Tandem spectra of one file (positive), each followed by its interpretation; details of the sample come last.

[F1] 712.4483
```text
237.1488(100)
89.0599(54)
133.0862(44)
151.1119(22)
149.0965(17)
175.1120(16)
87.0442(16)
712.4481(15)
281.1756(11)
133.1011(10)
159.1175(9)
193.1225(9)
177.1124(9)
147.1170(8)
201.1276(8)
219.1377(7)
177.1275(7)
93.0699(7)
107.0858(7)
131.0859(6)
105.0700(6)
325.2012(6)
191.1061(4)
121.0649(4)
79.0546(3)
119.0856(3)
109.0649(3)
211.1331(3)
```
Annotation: Candidate ion formulas, none certain: C34H66NO14+ 0.78. Top candidate: [M+NH4]+ of C34H62O14. If C34H66NO14+: assigned ions: 325.2012 C18H29O5+, 281.1756 C16H25O4+, 237.1488 C14H21O3+, 219.1377 C14H19O2+, 201.1276 C14H17O+, 193.1225 C12H17O2+, 191.1061 C12H15O2+, 177.1275 C12H17O+, 177.1124 C8H17O4+, 175.1120 C12H15O+, 159.1175 C12H15+, 151.1119 C10H15O+, 147.1170 C11H15+, 107.0858 C8H11+, 105.0700 C8H9+, 93.0699 C7H9+, 89.0599 C4H9O2+, 87.0442 C4H7O2+. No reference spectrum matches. It comes off at 477 s.

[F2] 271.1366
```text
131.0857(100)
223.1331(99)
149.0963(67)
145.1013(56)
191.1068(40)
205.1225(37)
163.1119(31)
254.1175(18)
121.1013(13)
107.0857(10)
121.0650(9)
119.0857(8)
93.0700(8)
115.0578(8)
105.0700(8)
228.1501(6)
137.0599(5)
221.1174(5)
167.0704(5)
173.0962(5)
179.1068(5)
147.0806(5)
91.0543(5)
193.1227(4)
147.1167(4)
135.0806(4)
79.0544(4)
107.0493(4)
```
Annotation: Best ion formula, uncertain: C14H23O3S+. Confidence 0.75. It comes off at 448 s.
Peak formulas, by exact mass: m/z 91.0543 C7H7+; m/z 93.0700 C7H9+; m/z 105.0700 C8H9+; m/z 107.0857 C8H11+; m/z 115.0578 C6H11S+; m/z 119.0857 C9H11+; m/z 121.0650 C8H9O+; m/z 135.0806 C9H11O+; m/z 137.0599 C8H9O2+; m/z 147.0806 C10H11O+; m/z 147.1167 C11H15+; m/z 163.1119 C11H15O+; m/z 167.0704 C9H11O3+; m/z 173.0962 C12H13O+; m/z 179.1068 C11H15O2+; m/z 191.1068 C12H15O2+; m/z 193.1227 C12H17O2+; m/z 205.1225 C13H17O2+; m/z 221.1174 C13H17O3+; m/z 223.1331 C13H19O3+

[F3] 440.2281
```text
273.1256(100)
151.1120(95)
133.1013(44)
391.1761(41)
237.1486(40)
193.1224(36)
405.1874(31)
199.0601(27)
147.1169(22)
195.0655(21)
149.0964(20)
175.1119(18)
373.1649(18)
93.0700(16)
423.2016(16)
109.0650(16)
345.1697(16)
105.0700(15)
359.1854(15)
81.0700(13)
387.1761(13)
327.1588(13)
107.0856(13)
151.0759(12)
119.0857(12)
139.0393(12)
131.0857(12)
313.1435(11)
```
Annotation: Likely formula C22H30O8 ([M+NH4]+, ion C22H34NO8+). Confidence 0.97. It comes off at 483 s.
Peak formulas, by exact mass: m/z 81.0700 C6H9+; m/z 93.0700 C7H9+; m/z 105.0700 C8H9+; m/z 107.0856 C8H11+; m/z 109.0650 C7H9O+; m/z 119.0857 C9H11+; m/z 139.0393 C7H7O3+; m/z 147.1169 C11H15+; m/z 151.0759 C9H11O2+; m/z 151.1120 C10H15O+; m/z 175.1119 C12H15O+; m/z 193.1224 C12H17O2+; m/z 195.0655 C10H11O4+; m/z 199.0601 C9H11O5+; m/z 237.1486 C14H21O3+; m/z 313.1435 C19H21O4+; m/z 327.1588 C20H23O4+; m/z 345.1697 C20H25O5+; m/z 359.1854 C21H27O5+; m/z 373.1649 C21H25O6+; m/z 391.1761 C21H27O7+; m/z 423.2016 C22H31O8+

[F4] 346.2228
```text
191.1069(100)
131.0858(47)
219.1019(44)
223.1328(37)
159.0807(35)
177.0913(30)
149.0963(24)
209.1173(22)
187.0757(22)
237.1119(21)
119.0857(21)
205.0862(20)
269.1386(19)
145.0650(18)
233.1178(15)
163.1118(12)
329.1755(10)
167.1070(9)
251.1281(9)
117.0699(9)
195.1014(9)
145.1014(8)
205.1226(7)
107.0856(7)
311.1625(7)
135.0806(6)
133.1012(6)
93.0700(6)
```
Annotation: Probably not a sample metabolite as such: calcium adduct ion, CaC12H35N4O3Na+. Confidence 0.50. It comes off at 476 s.

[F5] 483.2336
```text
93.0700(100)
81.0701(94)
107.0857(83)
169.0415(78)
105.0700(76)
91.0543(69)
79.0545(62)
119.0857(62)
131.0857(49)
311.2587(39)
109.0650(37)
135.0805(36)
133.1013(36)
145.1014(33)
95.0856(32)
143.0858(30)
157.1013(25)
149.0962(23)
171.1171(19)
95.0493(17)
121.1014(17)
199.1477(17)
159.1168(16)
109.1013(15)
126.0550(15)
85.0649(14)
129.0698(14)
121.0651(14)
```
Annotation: Best ion formula, uncertain: C23H35N2O9+. This ion alone may not settle the call. Confidence 0.78. It comes off at 446 s.
Peak formulas, by exact mass: m/z 79.0545 C6H7+; m/z 81.0701 C6H9+; m/z 85.0649 C5H9O+; m/z 91.0543 C7H7+; m/z 93.0700 C7H9+; m/z 95.0493 C6H7O+; m/z 95.0856 C7H11+; m/z 105.0700 C8H9+; m/z 107.0857 C8H11+; m/z 109.0650 C7H9O+; m/z 109.1013 C8H13+; m/z 119.0857 C9H11+; m/z 121.0651 C8H9O+; m/z 126.0550 C6H8NO2+; m/z 129.0698 C10H9+; m/z 135.0805 C9H11O+; m/z 143.0858 C11H11+; m/z 157.1013 C12H13+; m/z 159.1168 C12H15+; m/z 171.1171 C13H15+; m/z 199.1477 C15H19+

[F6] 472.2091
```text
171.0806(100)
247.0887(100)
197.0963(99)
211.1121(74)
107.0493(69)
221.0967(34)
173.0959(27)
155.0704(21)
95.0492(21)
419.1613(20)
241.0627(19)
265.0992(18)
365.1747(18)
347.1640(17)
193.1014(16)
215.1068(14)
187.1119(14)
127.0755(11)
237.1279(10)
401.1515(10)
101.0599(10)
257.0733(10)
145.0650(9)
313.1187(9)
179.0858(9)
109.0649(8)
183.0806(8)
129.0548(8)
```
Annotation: Best ion formula, uncertain: C23H35ClNO7+. Confidence 0.65. It comes off at 451 s.
Peak formulas, by exact mass: m/z 95.0492 C6H7O+; m/z 101.0599 C5H9O2+; m/z 107.0493 C7H7O+; m/z 109.0649 C7H9O+; m/z 127.0755 C7H11O2+; m/z 129.0548 C6H9O3+; m/z 145.0650 C10H9O+; m/z 155.0704 C8H11O3+; m/z 171.0806 C12H11O+; m/z 173.0959 C12H13O+; m/z 179.0858 C14H11+; m/z 183.0806 C13H11O+; m/z 187.1119 C13H15O+; m/z 193.1014 C15H13+; m/z 197.0963 C14H13O+; m/z 211.1121 C15H15O+; m/z 215.1068 C14H15O2+; m/z 221.0967 C16H13O+; m/z 237.1279 C17H17O+; m/z 241.0627 C12H14ClO3+; m/z 247.0887 C15H16ClO+; m/z 257.0733 C16H14ClO+; m/z 265.0992 C15H18ClO2+; m/z 347.1640 C20H26ClNO2+•; m/z 365.1747 C20H28ClNO3+•; m/z 401.1515 C23H26ClO4+; m/z 419.1613 C23H28ClO5+

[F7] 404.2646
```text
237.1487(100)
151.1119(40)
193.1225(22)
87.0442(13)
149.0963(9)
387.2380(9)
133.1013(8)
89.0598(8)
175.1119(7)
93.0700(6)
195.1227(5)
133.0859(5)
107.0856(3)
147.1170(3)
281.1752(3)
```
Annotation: Likely formula C20H34O7 ([M+NH4]+, ion C20H38NO7+). Much of the strong signal is not assigned to this ion. It comes off at 449 s.

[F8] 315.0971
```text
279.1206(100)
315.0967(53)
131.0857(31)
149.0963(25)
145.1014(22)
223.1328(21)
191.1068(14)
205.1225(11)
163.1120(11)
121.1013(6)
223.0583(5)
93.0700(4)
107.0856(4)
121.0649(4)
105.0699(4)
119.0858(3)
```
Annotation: Best ion formula, uncertain: C13H21ClNaO5+. Confidence 0.56. It comes off at 458 s.
Peak formulas, by exact mass: m/z 93.0700 C7H9+; m/z 163.1120 C11H15O+; m/z 191.1068 C12H15O2+; m/z 205.1225 C13H17O2+; m/z 223.0583 C9H12NaO5+; m/z 223.1328 C13H19O3+; m/z 279.1206 C13H20NaO5+; m/z 315.0967 C13H21ClNaO5+ (precursor)

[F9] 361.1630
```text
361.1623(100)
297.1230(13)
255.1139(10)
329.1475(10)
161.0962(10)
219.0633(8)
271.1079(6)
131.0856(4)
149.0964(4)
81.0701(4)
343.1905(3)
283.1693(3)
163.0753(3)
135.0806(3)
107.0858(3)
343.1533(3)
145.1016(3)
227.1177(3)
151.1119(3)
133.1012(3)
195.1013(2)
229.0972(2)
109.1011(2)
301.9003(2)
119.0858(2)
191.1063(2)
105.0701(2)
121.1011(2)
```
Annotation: Best ion formula, uncertain: C18H26NaO6+. This ion alone may not settle the call. Confidence 0.67. It comes off at 484 s.
Peak formulas, by exact mass: m/z 81.0701 C6H9+; m/z 105.0701 C8H9+; m/z 107.0858 C8H11+; m/z 109.1011 C8H13+; m/z 119.0858 C9H11+; m/z 135.0806 C9H11O+; m/z 151.1119 C10H15O+; m/z 161.0962 C11H13O+; m/z 163.0753 C10H11O2+; m/z 191.1063 C12H15O2+; m/z 195.1013 C11H15O3+; m/z 219.0633 C10H12NaO4+; m/z 361.1623 C18H26NaO6+ (precursor)

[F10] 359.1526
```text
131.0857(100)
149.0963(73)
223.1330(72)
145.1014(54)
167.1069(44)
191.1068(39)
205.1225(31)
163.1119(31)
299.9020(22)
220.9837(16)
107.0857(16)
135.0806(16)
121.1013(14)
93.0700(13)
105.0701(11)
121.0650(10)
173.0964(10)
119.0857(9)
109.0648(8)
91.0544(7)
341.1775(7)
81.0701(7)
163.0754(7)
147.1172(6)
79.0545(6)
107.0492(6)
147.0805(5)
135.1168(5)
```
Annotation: Likely formula C17H26O6S ([M+H]+, ion C17H27O6S+). Confidence 0.75. It comes off at 487 s.
Peak formulas, by exact mass: m/z 79.0545 C6H7+; m/z 81.0701 C6H9+; m/z 91.0544 C7H7+; m/z 93.0700 C7H9+; m/z 105.0701 C8H9+; m/z 107.0492 C7H7O+; m/z 107.0857 C8H11+; m/z 109.0648 C7H9O+; m/z 119.0857 C9H11+; m/z 121.0650 C8H9O+; m/z 135.0806 C9H11O+; m/z 135.1168 C10H15+; m/z 147.0805 C10H11O+; m/z 147.1172 C11H15+; m/z 163.0754 C10H11O2+; m/z 163.1119 C11H15O+; m/z 167.1069 C10H15O2+; m/z 173.0964 C12H13O+; m/z 191.1068 C12H15O2+; m/z 205.1225 C13H17O2+; m/z 223.1330 C13H19O3+

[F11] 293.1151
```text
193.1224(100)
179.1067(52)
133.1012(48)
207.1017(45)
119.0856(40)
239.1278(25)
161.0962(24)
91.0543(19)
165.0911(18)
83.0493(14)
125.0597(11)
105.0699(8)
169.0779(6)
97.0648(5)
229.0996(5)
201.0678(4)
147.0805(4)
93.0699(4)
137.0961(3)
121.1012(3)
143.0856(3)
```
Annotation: Best ion formula, uncertain: C13H22ClO5+. Confidence 0.75. It comes off at 458 s.
Peak formulas, by exact mass: m/z 83.0493 C5H7O+; m/z 91.0543 C7H7+; m/z 97.0648 C6H9O+; m/z 105.0699 C8H9+; m/z 119.0856 C9H11+; m/z 125.0597 C7H9O2+; m/z 147.0805 C10H11O+; m/z 161.0962 C11H13O+; m/z 165.0911 C10H13O2+; m/z 169.0779 C10H14Cl+; m/z 179.1067 C11H15O2+; m/z 193.1224 C12H17O2+; m/z 201.0678 C10H14ClO2+; m/z 207.1017 C12H15O3+; m/z 229.0996 C12H18ClO2+; m/z 239.1278 C13H19O4+

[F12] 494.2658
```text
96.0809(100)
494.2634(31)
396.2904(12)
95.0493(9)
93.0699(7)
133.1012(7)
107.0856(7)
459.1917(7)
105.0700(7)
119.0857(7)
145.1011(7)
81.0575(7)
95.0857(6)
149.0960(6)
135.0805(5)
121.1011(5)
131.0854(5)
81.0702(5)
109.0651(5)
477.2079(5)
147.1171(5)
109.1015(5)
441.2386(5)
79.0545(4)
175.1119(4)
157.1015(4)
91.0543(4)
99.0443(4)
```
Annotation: Low-mass fragments fit 135.0805 C9H11O+, 119.0857 C9H11+, 109.0651 C7H9O+, 107.0856 C8H11+, 105.0700 C8H9+, 96.0809 C6H10N+, 95.0857 C7H11+, 95.0493 C6H7O+, 93.0699 C7H9+, 81.0702 C6H9+. No confident formula. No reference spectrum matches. It comes off at 452 s.

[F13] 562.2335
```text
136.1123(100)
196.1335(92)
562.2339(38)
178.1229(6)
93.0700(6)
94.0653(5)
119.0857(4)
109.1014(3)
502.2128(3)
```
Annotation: Low-mass fragments fit 136.1123 C9H14N+, 94.0653 C6H8N+, 93.0700 C7H9+. Candidate ion formulas, none certain: C21H40NO16+ 0.50; C34H32N3O5+ 0.11. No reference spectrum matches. It comes off at 465 s.

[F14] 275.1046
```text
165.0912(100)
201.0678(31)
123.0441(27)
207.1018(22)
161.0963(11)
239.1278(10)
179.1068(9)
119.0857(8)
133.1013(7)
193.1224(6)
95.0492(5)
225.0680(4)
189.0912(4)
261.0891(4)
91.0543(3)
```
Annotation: Likely formula C13H19ClO4 ([M+H]+, ion C13H20ClO4+). Confidence 0.85. It comes off at 459 s.
Peak formulas, by exact mass: m/z 95.0492 C6H7O+; m/z 119.0857 C9H11+; m/z 123.0441 C7H7O2+; m/z 161.0963 C11H13O+; m/z 165.0912 C10H13O2+; m/z 179.1068 C11H15O2+; m/z 189.0912 C12H13O2+; m/z 193.1224 C12H17O2+; m/z 201.0678 C10H14ClO2+; m/z 207.1018 C12H15O3+; m/z 225.0680 C12H14ClO2+; m/z 239.1278 C13H19O4+

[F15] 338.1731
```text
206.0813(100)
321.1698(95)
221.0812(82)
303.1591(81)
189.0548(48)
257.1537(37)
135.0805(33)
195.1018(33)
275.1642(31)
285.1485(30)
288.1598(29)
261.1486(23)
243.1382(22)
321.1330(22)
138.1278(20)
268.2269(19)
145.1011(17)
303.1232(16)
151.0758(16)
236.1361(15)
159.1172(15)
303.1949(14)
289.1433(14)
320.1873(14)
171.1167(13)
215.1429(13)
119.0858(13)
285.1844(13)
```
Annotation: Probably not a sample metabolite as such: calcium adduct ion, CaC13H29N3O3Na+. Confidence 0.52. It comes off at 457 s.

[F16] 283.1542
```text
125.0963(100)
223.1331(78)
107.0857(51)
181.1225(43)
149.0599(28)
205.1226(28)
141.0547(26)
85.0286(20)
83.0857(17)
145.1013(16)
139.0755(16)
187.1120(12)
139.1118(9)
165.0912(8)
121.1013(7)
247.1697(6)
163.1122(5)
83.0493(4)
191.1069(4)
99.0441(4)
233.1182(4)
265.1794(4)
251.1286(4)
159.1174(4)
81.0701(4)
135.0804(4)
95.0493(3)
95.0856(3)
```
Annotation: Likely formula C15H22O5 ([M+H]+, ion C15H23O5+). Confidence 0.89. It comes off at 471 s.
Peak formulas, by exact mass: m/z 83.0493 C5H7O+; m/z 83.0857 C6H11+; m/z 85.0286 C4H5O2+; m/z 99.0441 C5H7O2+; m/z 107.0857 C8H11+; m/z 125.0963 C8H13O+; m/z 139.0755 C8H11O2+; m/z 139.1118 C9H15O+; m/z 141.0547 C7H9O3+; m/z 149.0599 C9H9O2+; m/z 163.1122 C11H15O+; m/z 165.0912 C10H13O2+; m/z 181.1225 C11H17O2+; m/z 187.1120 C13H15O+; m/z 191.1069 C12H15O2+; m/z 205.1226 C13H17O2+; m/z 223.1331 C13H19O3+; m/z 233.1182 C14H17O3+

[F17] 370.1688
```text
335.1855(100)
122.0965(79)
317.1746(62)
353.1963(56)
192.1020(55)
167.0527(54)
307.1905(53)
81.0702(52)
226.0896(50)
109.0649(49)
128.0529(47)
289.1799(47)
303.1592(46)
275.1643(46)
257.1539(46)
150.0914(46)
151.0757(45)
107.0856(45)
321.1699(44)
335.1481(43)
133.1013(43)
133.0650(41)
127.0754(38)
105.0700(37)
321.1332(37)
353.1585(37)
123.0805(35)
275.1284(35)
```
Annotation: Likely formula C18H27NO5S ([M+H]+, ion C18H28NO5S+). Confidence 0.73. It comes off at 481 s.
Peak formulas, by exact mass: m/z 81.0702 C6H9+; m/z 105.0700 C8H9+; m/z 107.0856 C8H11+; m/z 109.0649 C7H9O+; m/z 122.0965 C8H12N+; m/z 123.0805 C8H11O+; m/z 127.0754 C7H11O2+; m/z 128.0529 C6H10NS+; m/z 133.0650 C9H9O+; m/z 150.0914 C9H12NO+; m/z 151.0757 C9H11O2+; m/z 167.0527 C9H11OS+; m/z 192.1020 C11H14NO2+; m/z 226.0896 C11H16NO2S+; m/z 257.1539 C17H21O2+; m/z 275.1284 C16H19O4+; m/z 275.1643 C17H23O3+; m/z 289.1799 C18H25O3+; m/z 303.1592 C18H23O4+; m/z 307.1905 C18H27O4+; m/z 321.1699 C18H25O5+

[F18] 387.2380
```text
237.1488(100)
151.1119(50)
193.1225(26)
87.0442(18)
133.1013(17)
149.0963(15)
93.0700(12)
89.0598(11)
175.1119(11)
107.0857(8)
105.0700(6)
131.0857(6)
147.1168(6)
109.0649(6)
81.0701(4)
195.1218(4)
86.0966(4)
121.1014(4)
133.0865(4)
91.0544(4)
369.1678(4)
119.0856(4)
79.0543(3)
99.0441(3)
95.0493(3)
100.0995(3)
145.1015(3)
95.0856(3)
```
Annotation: [M+H]+ of C20H34O7; a weak lead is CCC=CCC1C(=O)CCC1CC(=O)OCCOCCOCCOCCO or something close to it. Class: Fatty Acyls. Confidence 0.51. It comes off at 451 s.
Peak formulas, by exact mass: m/z 81.0701 C6H9+; m/z 87.0442 C4H7O2+; m/z 89.0598 C4H9O2+; m/z 93.0700 C7H9+; m/z 105.0700 C8H9+; m/z 107.0857 C8H11+; m/z 109.0649 C7H9O+; m/z 147.1168 C11H15+; m/z 151.1119 C10H15O+; m/z 175.1119 C12H15O+; m/z 193.1225 C12H17O2+; m/z 237.1488 C14H21O3+
Possible structures for C20H34O7 [M+H]+ (probability): CCC=CCC1C(=O)CCC1CC(=O)OCCOCCOCCOCCO (0.35); none of these (0.65)

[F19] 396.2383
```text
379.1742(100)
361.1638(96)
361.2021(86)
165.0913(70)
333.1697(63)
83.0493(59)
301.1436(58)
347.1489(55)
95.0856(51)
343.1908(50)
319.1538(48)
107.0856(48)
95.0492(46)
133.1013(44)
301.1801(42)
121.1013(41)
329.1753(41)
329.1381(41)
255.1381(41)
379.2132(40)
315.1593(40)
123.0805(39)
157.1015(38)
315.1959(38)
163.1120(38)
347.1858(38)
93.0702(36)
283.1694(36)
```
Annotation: Likely formula C21H30O6 ([M+NH4]+, ion C21H34NO6+). Confidence 0.91. It comes off at 487 s.
Peak formulas, by exact mass: m/z 83.0493 C5H7O+; m/z 93.0702 C7H9+; m/z 95.0492 C6H7O+; m/z 95.0856 C7H11+; m/z 107.0856 C8H11+; m/z 123.0805 C8H11O+; m/z 157.1015 C12H13+; m/z 163.1120 C11H15O+; m/z 165.0913 C10H13O2+; m/z 283.1694 C19H23O2+; m/z 301.1436 C18H21O4+; m/z 301.1801 C19H25O3+; m/z 315.1593 C19H23O4+; m/z 315.1959 C20H27O3+; m/z 319.1538 C18H23O5+; m/z 329.1753 C20H25O4+; m/z 333.1697 C19H25O5+; m/z 343.1908 C21H27O4+; m/z 347.1858 C20H27O5+; m/z 361.2021 C21H29O5+

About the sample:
Source given for the study: Ocean Environmental Samples
Acquired on: Q Exactive
Method: Q Exactive
Setting: ocean, CCE P2107 cruise
Title: 220420 CCEP2107JA EnvMetabOrbi
Keywords: Ocean
Accession: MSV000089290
